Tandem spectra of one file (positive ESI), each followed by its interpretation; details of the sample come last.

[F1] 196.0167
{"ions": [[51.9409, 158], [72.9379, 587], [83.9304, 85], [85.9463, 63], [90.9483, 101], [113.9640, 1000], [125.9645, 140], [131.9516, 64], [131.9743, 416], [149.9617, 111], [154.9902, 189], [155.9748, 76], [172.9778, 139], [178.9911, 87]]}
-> Likely inorganic or metal-containing ion. Retention 769 s.

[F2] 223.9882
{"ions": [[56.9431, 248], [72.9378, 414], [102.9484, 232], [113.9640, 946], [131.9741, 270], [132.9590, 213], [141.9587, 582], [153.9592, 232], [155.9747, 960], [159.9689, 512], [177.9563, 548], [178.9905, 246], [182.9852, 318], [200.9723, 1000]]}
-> Likely inorganic or metal-containing ion. Retention 770 s.

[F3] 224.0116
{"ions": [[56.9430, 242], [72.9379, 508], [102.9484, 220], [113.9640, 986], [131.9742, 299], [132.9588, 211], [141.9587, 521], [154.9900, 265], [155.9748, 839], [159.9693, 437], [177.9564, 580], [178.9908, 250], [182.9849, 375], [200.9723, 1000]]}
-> Likely inorganic or metal-containing ion. Retention 770 s.

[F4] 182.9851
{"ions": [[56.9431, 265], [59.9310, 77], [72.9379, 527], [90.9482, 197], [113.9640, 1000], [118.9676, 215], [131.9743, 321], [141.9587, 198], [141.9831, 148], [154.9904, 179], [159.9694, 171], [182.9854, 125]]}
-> Likely inorganic or metal-containing ion. Retention 770 s.

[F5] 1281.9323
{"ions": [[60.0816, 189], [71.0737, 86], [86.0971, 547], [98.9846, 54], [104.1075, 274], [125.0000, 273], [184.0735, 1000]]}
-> Fragments with one fitting formula: 104.1075 C5H14NO+, 86.0971 C5H12N+, 60.0816 C3H10N+. Often a marker: 104.1075 (choline); isomers are possible. Retention 771 s.

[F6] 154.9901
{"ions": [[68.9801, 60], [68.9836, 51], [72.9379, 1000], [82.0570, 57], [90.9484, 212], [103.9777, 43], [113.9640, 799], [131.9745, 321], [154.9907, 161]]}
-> Likely inorganic or metal-containing ion. Retention 771 s.

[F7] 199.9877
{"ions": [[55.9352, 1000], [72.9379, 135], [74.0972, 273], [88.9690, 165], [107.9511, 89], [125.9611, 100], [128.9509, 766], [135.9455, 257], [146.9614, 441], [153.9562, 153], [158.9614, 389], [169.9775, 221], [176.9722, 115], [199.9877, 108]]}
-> Likely inorganic or metal-containing ion. Retention 772 s.

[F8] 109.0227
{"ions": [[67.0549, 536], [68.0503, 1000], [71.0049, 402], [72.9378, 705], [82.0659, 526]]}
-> Likely inorganic or metal-containing ion. A better scan would help confirm this. Retention 772 s.

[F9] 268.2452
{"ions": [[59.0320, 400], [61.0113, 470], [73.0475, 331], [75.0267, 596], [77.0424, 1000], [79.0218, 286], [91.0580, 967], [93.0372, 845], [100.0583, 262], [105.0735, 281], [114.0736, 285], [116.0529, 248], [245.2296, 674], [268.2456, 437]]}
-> No confident match or formula. Retention 772 s.

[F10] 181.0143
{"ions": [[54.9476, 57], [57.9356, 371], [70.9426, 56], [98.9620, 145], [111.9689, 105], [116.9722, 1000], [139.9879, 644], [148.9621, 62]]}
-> Likely inorganic or metal-containing ion. Retention 773 s.

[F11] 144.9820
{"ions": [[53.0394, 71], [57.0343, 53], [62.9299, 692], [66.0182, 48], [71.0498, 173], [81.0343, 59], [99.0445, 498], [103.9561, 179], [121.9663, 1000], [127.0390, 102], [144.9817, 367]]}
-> Likely inorganic or metal-containing ion. A better scan would help confirm this. Retention 775 s.

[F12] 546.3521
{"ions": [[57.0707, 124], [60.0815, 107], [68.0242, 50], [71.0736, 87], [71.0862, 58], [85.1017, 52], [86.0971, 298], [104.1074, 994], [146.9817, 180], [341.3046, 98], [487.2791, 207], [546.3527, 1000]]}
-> Ion C26H54NNaO7P+, likely [M+Na]+ of C26H54NO7P; structure open. Class: Glycerophospholipids. Retention 775 s.
Peak formulas, by exact mass: 57.0707: C4H9+; 60.0815: C3H10N+; 71.0862: C5H11+; 85.1017: C6H13+; 86.0971: C5H12N+; 104.1074: C5H14NO+; 146.9817: C2H5NaO4P+; 546.3527: precursor

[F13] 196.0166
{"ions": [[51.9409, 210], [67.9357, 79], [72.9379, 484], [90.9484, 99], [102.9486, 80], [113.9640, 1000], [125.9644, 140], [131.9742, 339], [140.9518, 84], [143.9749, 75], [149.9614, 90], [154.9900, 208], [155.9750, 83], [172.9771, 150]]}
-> Likely inorganic or metal-containing ion. Retention 776 s.

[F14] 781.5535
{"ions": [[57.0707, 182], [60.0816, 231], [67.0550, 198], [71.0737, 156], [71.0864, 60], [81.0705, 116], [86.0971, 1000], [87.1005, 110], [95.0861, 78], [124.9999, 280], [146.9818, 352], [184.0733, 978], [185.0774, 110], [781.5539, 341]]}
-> Fragments with one fitting formula: 95.0861 C7H11+, 86.0971 C5H12N+, 81.0705 C6H9+, 71.0864 C5H11+, 67.0550 C5H7+, 60.0816 C3H10N+, 57.0707 C4H9+. Retention 776 s.

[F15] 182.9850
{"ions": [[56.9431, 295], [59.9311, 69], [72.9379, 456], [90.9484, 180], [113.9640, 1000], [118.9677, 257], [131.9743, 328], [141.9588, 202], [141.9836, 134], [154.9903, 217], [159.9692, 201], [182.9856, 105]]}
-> Likely inorganic or metal-containing ion. Retention 777 s.

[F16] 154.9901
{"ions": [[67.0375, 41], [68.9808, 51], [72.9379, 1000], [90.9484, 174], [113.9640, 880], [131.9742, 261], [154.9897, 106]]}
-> Likely inorganic or metal-containing ion. Retention 777 s.

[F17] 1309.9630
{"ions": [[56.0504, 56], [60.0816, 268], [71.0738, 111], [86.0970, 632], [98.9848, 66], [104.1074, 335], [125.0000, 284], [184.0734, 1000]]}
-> Fragments with one fitting formula: 104.1074 C5H14NO+, 86.0970 C5H12N+, 60.0816 C3H10N+. Often a marker: 104.1074 (choline); isomers are possible. Retention 778 s.

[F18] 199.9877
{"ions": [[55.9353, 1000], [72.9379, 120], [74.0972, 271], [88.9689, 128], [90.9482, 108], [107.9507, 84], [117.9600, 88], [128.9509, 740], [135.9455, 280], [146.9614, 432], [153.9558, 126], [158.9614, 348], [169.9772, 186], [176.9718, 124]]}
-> Likely inorganic or metal-containing ion. Retention 778 s.

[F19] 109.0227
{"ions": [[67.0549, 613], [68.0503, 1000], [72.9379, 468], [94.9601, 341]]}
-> Likely inorganic or metal-containing ion. A better scan would help confirm this. Retention 778 s.

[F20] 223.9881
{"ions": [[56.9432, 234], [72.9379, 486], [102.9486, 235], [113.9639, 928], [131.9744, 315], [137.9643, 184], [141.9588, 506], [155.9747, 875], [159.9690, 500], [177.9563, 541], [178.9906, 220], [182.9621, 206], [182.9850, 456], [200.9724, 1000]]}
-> Likely inorganic or metal-containing ion. Retention 779 s.

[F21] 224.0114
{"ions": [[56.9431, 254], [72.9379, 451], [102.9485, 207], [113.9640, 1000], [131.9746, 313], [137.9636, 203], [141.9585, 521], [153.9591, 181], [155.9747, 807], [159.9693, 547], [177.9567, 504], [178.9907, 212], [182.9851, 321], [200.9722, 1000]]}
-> Likely inorganic or metal-containing ion. Retention 779 s.

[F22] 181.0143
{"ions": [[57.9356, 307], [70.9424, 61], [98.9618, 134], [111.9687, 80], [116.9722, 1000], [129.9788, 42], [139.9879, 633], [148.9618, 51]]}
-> Likely inorganic or metal-containing ion. Retention 780 s.

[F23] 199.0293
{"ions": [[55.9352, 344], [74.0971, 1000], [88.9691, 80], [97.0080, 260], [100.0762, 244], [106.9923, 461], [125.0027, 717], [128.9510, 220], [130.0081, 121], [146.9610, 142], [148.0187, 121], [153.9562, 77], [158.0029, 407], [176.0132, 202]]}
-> Likely inorganic or metal-containing ion. A better scan would help confirm this. Retention 780 s.

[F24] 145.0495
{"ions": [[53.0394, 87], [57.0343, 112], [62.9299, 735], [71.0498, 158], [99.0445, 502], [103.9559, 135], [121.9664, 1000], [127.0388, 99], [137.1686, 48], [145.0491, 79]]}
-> The ion is C6H9O4+. Much of the strong signal is not assigned to this ion. Retention 780 s.

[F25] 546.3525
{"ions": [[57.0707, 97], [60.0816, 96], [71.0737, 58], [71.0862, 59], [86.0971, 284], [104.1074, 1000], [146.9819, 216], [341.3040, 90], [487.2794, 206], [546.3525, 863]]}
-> Ion C26H54NNaO7P+, likely [M+Na]+ of C26H54NO7P; structure open. Class: Glycerophospholipids. Retention 781 s.
Peak formulas, by exact mass: 57.0707: C4H9+; 60.0816: C3H10N+; 71.0862: C5H11+; 86.0971: C5H12N+; 104.1074: C5H14NO+; 146.9819: C2H5NaO4P+; 546.3525: precursor

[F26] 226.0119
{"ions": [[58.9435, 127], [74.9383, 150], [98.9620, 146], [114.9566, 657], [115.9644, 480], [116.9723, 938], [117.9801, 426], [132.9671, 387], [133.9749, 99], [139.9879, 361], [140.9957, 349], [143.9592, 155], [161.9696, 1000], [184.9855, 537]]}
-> Likely inorganic or metal-containing ion. Retention 781 s.

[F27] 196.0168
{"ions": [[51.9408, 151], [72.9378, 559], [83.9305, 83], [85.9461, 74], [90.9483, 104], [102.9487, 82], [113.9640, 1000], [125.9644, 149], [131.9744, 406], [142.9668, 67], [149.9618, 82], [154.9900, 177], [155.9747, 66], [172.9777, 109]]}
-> Likely inorganic or metal-containing ion. Retention 782 s.

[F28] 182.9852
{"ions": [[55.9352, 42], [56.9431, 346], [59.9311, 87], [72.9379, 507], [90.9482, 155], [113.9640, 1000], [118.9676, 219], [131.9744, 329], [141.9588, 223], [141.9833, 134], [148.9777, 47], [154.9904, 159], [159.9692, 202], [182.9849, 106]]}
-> Likely inorganic or metal-containing ion. Retention 783 s.

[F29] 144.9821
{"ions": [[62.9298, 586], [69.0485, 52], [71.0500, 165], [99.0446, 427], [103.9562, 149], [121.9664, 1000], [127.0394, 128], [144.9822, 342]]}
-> Likely inorganic or metal-containing ion. A better scan would help confirm this. Retention 783 s.

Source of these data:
Organism: Mus musculus domesticus
MS platform: Q Exactive
Sample metadata: material: serum
Data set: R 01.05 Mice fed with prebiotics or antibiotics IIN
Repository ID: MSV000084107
